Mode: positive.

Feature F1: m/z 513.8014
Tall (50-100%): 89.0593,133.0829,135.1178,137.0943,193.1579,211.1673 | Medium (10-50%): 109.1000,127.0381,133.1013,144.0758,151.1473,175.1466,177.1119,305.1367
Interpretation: Fragments with one fitting formula: 135.1178 C10H15+, 89.0593 C4H9O2+. Retention time: 3.9 min.

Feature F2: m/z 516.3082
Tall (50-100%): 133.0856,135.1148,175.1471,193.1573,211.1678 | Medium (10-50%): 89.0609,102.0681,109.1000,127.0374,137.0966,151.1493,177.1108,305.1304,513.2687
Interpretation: Fragments with one fitting formula: 151.1493 C11H19+, 89.0609 C4H9O2+. Retention time: 3.9 min.

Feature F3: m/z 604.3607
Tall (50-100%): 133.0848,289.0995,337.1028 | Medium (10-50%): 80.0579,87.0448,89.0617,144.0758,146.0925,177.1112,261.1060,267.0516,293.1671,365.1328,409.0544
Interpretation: Fragments with one fitting formula: 89.0617 C4H9O2+, 87.0448 C4H7O2+. Retention time: 4.1 min.

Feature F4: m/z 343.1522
Tall (50-100%): 105.0329 [C7H5O+],163.0739 [C10H11O2+] | Short (0-10%): 106.0362,123.0809 [C8H11O+],147.1149,149.0583 [C9H9O2+],164.0789
Interpretation: [M+H]+ of C20H22O5; best candidate, uncertain: Di(propylene glycol) dibenzoate, CC(COCC(C)OC(=O)c1ccccc1)OC(=O)c1ccccc1. Class: Benzene and substituted derivatives. Estimated probability 0.60. Retention time: 4.1 min.
Structure candidates for C20H22O5 [M+H]+, most likely first: Di(propylene glycol) dibenzoate, CC(COCC(C)OC(=O)c1ccccc1)OC(=O)c1ccccc1, p=60% | 2-(2-benzoyloxypropoxy)propyl benzoate, CC(COC(=O)c1ccccc1)OCC(C)OC(=O)c1ccccc1, p=11% | 3-(3-benzoyloxypropoxy)propyl benzoate, O=C(OCCCOCCCOC(=O)c1ccccc1)c1ccccc1, p=10% | 2-(1-benzoyloxypropan-2-yloxy)propyl benzoate, CC(COC(=O)c1ccccc1)OC(C)COC(=O)c1ccccc1, p=9% | other, p=10%

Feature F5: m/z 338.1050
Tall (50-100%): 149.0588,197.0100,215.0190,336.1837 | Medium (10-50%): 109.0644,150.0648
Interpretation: Ion formula probably C18H18NaO5+. What was isolated is the M+1 isotope of that ion. Retention time: 4.2 min.

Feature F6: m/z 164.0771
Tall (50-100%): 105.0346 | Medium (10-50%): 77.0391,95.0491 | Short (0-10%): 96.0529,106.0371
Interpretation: Composition C10H11O2+; not identified further. What was isolated is the M+1 isotope of that ion. Estimated probability 0.95. Retention time: 4.5 min.

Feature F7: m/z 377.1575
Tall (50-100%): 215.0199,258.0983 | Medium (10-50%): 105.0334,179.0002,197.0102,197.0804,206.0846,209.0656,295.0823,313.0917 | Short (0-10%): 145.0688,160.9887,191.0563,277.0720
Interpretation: Tentative formulas, best first: C16H29N2O4S2+ 0.09. Retention time: 4.6 min.

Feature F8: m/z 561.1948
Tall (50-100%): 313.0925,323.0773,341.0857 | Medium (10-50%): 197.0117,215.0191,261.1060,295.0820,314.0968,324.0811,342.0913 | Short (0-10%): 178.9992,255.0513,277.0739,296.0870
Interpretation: Tentative formulas, best first: C23H33N2O14+ 0.29. Retention time: 4.6 min.

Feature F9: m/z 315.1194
Tall (50-100%): 149.0582 [C9H9O2+ from *CCOC(=O)c1ccccc1] | Medium (10-50%): 105.0331 [C7H5O+ benzoyl],150.0618 | Short (0-10%): 106.0373,197.0120
Interpretation: Likely Diethylene glycol dibenzoate, O=C(OCCOCCOC(=O)c1ccccc1)c1ccccc1 (C18H18O5, [M+H]+). This scan alone may not settle the call. Estimated probability 0.82. Retention time: 4.7 min.
Structure candidates for C18H18O5 [M+H]+, most likely first: Diethylene glycol dibenzoate, O=C(OCCOCCOC(=O)c1ccccc1)c1ccccc1, p=82% | other, p=18%

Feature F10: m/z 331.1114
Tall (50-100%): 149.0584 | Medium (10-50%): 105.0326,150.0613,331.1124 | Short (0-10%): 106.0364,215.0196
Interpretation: C16H20NaO6+; most likely C16H20O6 as [M+Na]+. No structure assigned. Estimated probability 0.84. Retention time: 4.8 min.
Structure candidates for C16H20O6 [M+Na]+, most likely first: 2-[2-(2-prop-2-enoyloxyethoxy)ethoxy]ethyl benzoate, C=CC(=O)OCCOCCOCCOC(=O)c1ccccc1, p=9% | CCOC(=O)CC1(C2(c3ccccc3)OCCO2)OCCO1, p=8% | other, p=83%

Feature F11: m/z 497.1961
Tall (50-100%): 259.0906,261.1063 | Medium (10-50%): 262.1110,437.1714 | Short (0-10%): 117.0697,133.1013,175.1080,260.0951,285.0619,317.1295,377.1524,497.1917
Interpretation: Composition C22H34NaO11+; not identified further. This scan alone may not settle the call. Some main peaks are unassigned, so the spectrum may be mixed. Retention time: 4.8 min.

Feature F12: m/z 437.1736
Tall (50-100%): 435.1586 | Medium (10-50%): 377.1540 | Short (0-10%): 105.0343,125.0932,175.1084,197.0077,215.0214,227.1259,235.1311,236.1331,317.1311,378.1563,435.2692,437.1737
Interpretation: C20H30NaO9+; most likely C20H30O9 as [M+Na]+. No structure assigned. Retention time: 4.8 min.

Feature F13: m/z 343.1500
Tall (50-100%): 105.0325 [C7H5O+],163.0739 [C10H11O2+] | Medium (10-50%): 164.0744 | Short (0-10%): 95.0489 [C6H7O+],197.0098,291.1904
Interpretation: [M+H]+ of C20H22O5; best candidate, uncertain: Di(propylene glycol) dibenzoate, CC(COCC(C)OC(=O)c1ccccc1)OC(=O)c1ccccc1. Estimated probability 0.60. Retention time: 4.9 min.
Structure candidates for C20H22O5 [M+H]+, most likely first: Di(propylene glycol) dibenzoate, CC(COCC(C)OC(=O)c1ccccc1)OC(=O)c1ccccc1, p=60% | 2-(2-benzoyloxypropoxy)propyl benzoate, CC(COC(=O)c1ccccc1)OCC(C)OC(=O)c1ccccc1, p=11% | 3-(3-benzoyloxypropoxy)propyl benzoate, O=C(OCCCOCCCOC(=O)c1ccccc1)c1ccccc1, p=10% | 2-(1-benzoyloxypropan-2-yloxy)propyl benzoate, CC(COC(=O)c1ccccc1)OC(C)COC(=O)c1ccccc1, p=9% | other, p=10%

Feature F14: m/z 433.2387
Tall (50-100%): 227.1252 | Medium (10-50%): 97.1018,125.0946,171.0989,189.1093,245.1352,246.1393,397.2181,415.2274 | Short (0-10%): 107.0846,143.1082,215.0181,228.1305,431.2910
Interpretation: Ion formula probably C21H37O9+. This scan alone may not settle the call. Some main peaks are unassigned, so the spectrum may be mixed. Retention time: 4.9 min.

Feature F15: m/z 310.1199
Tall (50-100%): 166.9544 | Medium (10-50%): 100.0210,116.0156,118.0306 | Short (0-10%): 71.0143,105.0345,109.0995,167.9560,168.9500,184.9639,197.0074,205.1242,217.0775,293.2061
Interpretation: Ion formula probably C12H25NO4PS+. Retention time: 5.0 min.

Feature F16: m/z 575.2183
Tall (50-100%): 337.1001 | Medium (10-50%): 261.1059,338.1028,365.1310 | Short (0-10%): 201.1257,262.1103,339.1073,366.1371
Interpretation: Ion formula probably C31H36NaO9+. Some main peaks are unassigned, so the spectrum may be mixed. Retention time: 5.0 min.

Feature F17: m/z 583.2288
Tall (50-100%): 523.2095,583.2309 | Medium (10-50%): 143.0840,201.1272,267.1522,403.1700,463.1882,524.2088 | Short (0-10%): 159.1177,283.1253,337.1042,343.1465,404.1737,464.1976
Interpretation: Precursor loses C2H4O2 to 523.2095, C6H12O6 to 403.1700. Retention time: 5.0 min.

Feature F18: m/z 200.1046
Tall (50-100%): 109.0520 | Medium (10-50%): 106.0633,108.0440 [C6H6NO+ (loss of C7H8)],200.1056 [C13H14NO+ (precursor)] | Short (0-10%): 107.0735,110.0530,176.9768,185.0798,198.0913
Interpretation: [M+H]+ of C13H13NO; a weak lead is 3-(4-methylanilino)phenol, Cc1ccc(Nc2cccc(O)c2)cc1 or something close to it. Estimated probability 0.51. Retention time: 5.1 min.

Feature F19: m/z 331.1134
Tall (50-100%): 121.0272 [C7H5O2+],149.0580,165.0533 [C9H9O3+] | Medium (10-50%): 105.0322 [C7H5O+] | Short (0-10%): 122.0316,150.0613,166.0557
Interpretation: C18H19O6+; most likely C18H18O6 as [M+H]+. No structure assigned. Estimated probability 0.77. Retention time: 5.1 min.
Structure candidates for C18H18O6 [M+H]+, most likely first: O=C(OCCOCCOC(=O)c1ccc(O)cc1)c1ccccc1 (in silico), p=16% | O=C(OCCOCCOC(=O)c1ccccc1O)c1ccccc1 (in silico), p=3% | other, p=81%

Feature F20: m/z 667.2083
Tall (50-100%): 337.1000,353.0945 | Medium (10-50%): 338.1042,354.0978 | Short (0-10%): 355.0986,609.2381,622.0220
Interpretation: Tentative formulas, best first: C27H39O19+ 0.59. Top candidate: [M+H]+ of C27H38O19. Retention time: 5.2 min.

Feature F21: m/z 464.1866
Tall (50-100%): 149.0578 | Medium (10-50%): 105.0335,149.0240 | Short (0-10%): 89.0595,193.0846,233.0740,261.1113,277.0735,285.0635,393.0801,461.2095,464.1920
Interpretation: C23H30NO9+; most likely C23H26O9 as [M+NH4]+. No structure assigned. Some main peaks are unassigned, so the spectrum may be mixed. Retention time: 5.2 min.

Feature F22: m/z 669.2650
Tall (50-100%): 337.0999,353.0940,609.2422,669.2656 | Medium (10-50%): 227.1403 [C14H20NaO+],338.1030,354.0988,429.1870 [C22H30NaO7+],489.2048 [C24H34NaO9+],549.2216,610.2450 | Short (0-10%): 169.0997,550.2250,622.0253
Interpretation: Ion formula probably C30H46NaO15+. This scan alone may not settle the call. Estimated probability 0.70. Retention time: 5.3 min.

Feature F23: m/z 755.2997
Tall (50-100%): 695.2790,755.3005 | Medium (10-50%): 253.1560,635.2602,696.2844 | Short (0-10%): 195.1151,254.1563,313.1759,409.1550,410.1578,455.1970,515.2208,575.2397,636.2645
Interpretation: Precursor loses C2H4O2 to 695.2790, C6H12O6 to 575.2397. Retention time: 5.5 min.

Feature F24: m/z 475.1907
Tall (50-100%): 149.0584 [C9H9O2+] | Medium (10-50%): 105.0335 [C7H5O+],150.0604,163.0729 | Short (0-10%): 193.0808,257.0925,355.1606,361.1190,473.2490,473.2939
Interpretation: C25H31O9+; most likely C25H30O9 as [M+H]+. No structure assigned. This ion alone may not settle the call. Estimated probability 0.74. Retention time: 5.7 min.

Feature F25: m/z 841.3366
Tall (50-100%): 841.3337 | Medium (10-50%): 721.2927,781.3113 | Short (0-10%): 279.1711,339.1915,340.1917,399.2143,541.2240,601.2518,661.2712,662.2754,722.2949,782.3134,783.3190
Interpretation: Precursor loses C2H4O2 to 781.3113, C6H12O6 to 661.2712. Retention time: 5.7 min.

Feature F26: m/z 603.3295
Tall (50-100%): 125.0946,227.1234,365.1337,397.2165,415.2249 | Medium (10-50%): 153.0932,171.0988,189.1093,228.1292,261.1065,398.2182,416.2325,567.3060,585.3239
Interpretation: Ion formula probably C30H49O12+. What was isolated is the M+2 isotope of that ion. Retention time: 5.8 min.

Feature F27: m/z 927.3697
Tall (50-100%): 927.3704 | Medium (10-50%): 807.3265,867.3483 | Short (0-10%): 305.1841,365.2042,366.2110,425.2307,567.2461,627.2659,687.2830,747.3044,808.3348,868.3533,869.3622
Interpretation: Precursor loses C2H4O2 to 867.3483, C6H12O6 to 747.3044. Retention time: 5.9 min.

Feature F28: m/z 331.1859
Tall (50-100%): 149.0575 [C7H10NaO2+] | Medium (10-50%): 105.0327,150.0617 | Short (0-10%): 95.0479,149.0257,197.0108,215.0183,219.0507,229.0721,231.0810,247.0813,285.0894,331.1823
Interpretation: Ion formula probably C18H28NaO4+. This ion alone may not settle the call. Estimated probability 0.68. Retention time: 5.9 min.

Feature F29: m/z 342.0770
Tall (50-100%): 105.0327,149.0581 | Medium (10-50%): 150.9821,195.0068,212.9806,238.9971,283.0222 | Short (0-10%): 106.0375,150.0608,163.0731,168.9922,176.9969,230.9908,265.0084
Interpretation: Likely calcium adduct ion: CaC17H19N2OCl+. Estimated probability 0.55. Retention time: 6.0 min.

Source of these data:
Species: Homo sapiens
Mass spectrometer: maXis
Preparation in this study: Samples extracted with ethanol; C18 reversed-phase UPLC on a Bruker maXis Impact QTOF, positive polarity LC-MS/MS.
Material: skin swab
Method: C18 RP-UPLC maXis Impact positive mode
Clinical group: healthy late preterm infant
Accession: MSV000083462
